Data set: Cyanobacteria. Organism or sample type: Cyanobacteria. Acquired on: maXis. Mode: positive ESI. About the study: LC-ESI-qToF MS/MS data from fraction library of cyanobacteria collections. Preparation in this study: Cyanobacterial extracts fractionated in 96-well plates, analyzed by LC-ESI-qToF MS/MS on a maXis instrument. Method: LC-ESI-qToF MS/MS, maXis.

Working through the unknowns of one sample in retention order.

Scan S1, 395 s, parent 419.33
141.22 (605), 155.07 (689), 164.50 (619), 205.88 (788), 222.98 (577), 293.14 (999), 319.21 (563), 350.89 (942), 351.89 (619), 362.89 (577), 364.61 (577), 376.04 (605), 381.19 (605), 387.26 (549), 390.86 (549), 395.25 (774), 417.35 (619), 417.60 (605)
Tentative composition C23H47O6+. May be an in-source fragment.

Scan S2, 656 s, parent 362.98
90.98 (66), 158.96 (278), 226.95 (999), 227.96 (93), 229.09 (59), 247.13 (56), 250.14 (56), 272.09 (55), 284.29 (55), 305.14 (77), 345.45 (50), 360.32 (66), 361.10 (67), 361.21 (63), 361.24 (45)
Reads as inorganic or metal-containing ion. This scan alone may not settle the call.

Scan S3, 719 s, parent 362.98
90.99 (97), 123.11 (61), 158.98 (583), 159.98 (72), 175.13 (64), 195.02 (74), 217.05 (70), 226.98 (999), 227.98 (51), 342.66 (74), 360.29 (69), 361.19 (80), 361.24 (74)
Reads as inorganic or metal-containing ion. This scan alone may not settle the call.
